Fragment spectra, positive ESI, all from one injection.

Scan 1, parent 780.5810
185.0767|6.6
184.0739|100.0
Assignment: Best ion formula, uncertain: C43H84NNaO7P+. Another ion of the same compound would help confirm this. RT = 9.5 min

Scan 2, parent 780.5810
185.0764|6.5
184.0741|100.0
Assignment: Best ion formula, uncertain: C43H84NNaO7P+. Another ion of the same compound would help confirm this. RT = 9.4 min

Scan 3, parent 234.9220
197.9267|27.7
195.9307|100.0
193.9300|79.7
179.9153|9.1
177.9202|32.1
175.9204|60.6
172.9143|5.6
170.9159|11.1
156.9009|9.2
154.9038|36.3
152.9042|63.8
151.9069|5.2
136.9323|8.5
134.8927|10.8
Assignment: Reads as inorganic or metal-containing ion. RT = 11.7 min

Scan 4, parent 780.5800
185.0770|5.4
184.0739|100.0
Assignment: Best ion formula, uncertain: C43H84NNaO7P+. Another ion of the same compound would help confirm this. RT = 9.7 min

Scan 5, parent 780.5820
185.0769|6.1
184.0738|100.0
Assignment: Best ion formula, uncertain: C45H83NO7P+. RT = 9.3 min.
Fragment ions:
- 184.0738 = C5H15NO4P+

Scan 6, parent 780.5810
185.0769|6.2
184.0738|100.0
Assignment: Best ion formula, uncertain: C43H84NNaO7P+. Another ion of the same compound would help confirm this. RT = 9.6 min

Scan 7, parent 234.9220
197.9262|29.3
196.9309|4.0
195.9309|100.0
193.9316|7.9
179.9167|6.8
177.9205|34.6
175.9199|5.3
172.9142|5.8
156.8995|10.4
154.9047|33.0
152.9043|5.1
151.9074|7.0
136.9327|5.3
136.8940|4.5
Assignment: Reads as inorganic or metal-containing ion. RT = 11.6 min

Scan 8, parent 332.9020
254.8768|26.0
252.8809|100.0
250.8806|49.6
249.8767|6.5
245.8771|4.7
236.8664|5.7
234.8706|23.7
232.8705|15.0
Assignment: Reads as inorganic or metal-containing ion. RT = 11.6 min

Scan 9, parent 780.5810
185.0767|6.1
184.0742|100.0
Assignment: Best ion formula, uncertain: C43H84NNaO7P+. Another ion of the same compound would help confirm this. RT = 9.4 min

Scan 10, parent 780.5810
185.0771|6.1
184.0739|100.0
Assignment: Best ion formula, uncertain: C43H84NNaO7P+. Another ion of the same compound would help confirm this. RT = 9.5 min

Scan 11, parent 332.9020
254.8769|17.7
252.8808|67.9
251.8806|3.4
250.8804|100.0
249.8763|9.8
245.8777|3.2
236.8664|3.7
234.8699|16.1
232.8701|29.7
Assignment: Reads as inorganic or metal-containing ion. RT = 11.7 min

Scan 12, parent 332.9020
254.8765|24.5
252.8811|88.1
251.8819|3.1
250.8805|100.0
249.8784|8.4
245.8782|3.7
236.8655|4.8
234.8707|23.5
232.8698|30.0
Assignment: Reads as inorganic or metal-containing ion. RT = 11.7 min

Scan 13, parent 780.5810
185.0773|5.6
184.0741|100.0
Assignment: Best ion formula, uncertain: C43H84NNaO7P+. Another ion of the same compound would help confirm this. RT = 9.5 min

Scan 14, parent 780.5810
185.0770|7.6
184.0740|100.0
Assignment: Best ion formula, uncertain: C43H84NNaO7P+. Another ion of the same compound would help confirm this. RT = 9.3 min

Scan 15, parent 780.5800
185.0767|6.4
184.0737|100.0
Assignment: Best ion formula, uncertain: C43H84NNaO7P+. Another ion of the same compound would help confirm this. RT = 9.8 min

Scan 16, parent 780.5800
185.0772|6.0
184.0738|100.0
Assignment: Best ion formula, uncertain: C43H84NNaO7P+. Another ion of the same compound would help confirm this. RT = 9.8 min

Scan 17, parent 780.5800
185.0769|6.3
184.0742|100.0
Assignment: Best ion formula, uncertain: C43H84NNaO7P+. Another ion of the same compound would help confirm this. RT = 9.6 min

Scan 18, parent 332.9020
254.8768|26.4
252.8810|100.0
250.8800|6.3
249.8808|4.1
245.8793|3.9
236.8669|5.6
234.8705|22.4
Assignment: Reads as inorganic or metal-containing ion. RT = 11.6 min

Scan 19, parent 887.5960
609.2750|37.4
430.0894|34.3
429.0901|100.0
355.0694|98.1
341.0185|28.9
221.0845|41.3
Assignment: Reads as siloxane background ion. RT = 10.8 min

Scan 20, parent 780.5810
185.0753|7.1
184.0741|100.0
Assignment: C45H83NO7P+; most likely C45H82NO7P as [M+H]+. No structure assigned. Likely class: Glycerophospholipids. RT = 10.0 min

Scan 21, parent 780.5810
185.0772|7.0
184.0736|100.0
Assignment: Best ion formula, uncertain: C43H84NNaO7P+. Another ion of the same compound would help confirm this. RT = 9.6 min

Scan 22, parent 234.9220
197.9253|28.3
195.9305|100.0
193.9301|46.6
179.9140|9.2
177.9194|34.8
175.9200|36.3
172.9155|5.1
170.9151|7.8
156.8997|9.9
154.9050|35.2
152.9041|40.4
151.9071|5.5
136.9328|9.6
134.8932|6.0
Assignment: Reads as inorganic or metal-containing ion. RT = 11.7 min

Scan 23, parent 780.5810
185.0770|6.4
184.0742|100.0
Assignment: Best ion formula, uncertain: C43H84NNaO7P+. Another ion of the same compound would help confirm this. RT = 9.5 min

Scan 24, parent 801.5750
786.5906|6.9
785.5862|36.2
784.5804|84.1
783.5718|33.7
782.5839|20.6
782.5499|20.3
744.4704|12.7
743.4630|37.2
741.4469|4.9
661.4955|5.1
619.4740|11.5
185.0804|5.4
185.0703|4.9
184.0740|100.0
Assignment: Best ion formula, uncertain: C43H82N2O9P+. RT = 9.4 min

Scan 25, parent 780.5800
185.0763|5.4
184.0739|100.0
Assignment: Best ion formula, uncertain: C43H84NNaO7P+. Another ion of the same compound would help confirm this. RT = 9.7 min

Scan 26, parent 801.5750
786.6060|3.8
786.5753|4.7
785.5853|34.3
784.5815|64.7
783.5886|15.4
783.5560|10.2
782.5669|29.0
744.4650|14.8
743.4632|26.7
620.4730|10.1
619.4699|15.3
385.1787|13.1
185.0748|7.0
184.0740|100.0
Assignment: Best ion formula, uncertain: C43H82N2O9P+. RT = 9.5 min

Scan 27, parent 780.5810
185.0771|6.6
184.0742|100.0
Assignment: Best ion formula, uncertain: C43H84NNaO7P+. Another ion of the same compound would help confirm this. RT = 9.4 min

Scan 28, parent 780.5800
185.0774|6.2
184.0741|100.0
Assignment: Best ion formula, uncertain: C43H84NNaO7P+. Another ion of the same compound would help confirm this. RT = 9.7 min

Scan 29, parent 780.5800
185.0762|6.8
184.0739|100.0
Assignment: Best ion formula, uncertain: C43H84NNaO7P+. Another ion of the same compound would help confirm this. RT = 9.9 min

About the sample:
Species: Camellia sinensis
This injection: material: green tea
Dataset: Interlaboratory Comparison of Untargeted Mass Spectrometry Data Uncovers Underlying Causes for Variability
